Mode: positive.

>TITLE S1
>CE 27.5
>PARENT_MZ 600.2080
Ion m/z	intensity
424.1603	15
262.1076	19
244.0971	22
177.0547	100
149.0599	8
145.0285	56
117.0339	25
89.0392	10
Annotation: Best ion formula, uncertain: C30H34NO12+.
Annotated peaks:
- 424.1603 = C20H26NO9+
- 262.1076 = C14H16NO4+
- 244.0971 = C14H14NO3+
- 177.0547 = C10H9O3+
- 149.0599 = C9H9O2+
- 145.0285 = C9H5O2+
- 117.0339 = C8H5O+
- 89.0392 = C7H5+

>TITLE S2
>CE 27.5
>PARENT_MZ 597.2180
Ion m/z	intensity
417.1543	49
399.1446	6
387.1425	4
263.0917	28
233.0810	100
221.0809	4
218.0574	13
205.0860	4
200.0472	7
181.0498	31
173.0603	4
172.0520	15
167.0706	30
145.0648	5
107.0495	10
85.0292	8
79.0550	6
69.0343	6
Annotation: Tentatively COc1cc(C(=O)C2COC(c3cc(OC)c(OC4OC(CO)C(O)C(O)C4O)c(OC)c3)C2CO)cc(OC)c1O or a related isomer (C28H36O14, [M+H]+).
Annotated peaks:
- 417.1543 = C22H25O8+
- 399.1446 = C22H23O7+
- 263.0917 = C14H15O5+
- 233.0810 = C13H13O4+
- 218.0574 = C12H10O4+•
- 181.0498 = C9H9O4+
- 173.0603 = C11H9O2+
- 172.0520 = C11H8O2+•
- 167.0706 = C9H11O3+
- 145.0648 = C10H9O+
- 107.0495 = C7H7O+
- 85.0292 = C4H5O2+
- 79.0550 = C6H7+
- 69.0343 = C4H5O+

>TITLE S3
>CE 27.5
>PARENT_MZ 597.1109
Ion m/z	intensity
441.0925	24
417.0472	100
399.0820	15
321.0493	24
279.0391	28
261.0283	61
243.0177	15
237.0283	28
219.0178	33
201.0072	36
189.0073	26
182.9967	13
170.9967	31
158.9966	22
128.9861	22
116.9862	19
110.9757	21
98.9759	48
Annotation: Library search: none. No confident formula. Neutral losses: C6H12O6 to 417.0472.

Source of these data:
Source given for the study: Perilla frutescens
Acquired on: Q Exactive
Data set: Reference metabolome of Perilla frutescens, several tissues, redundant spectra removed
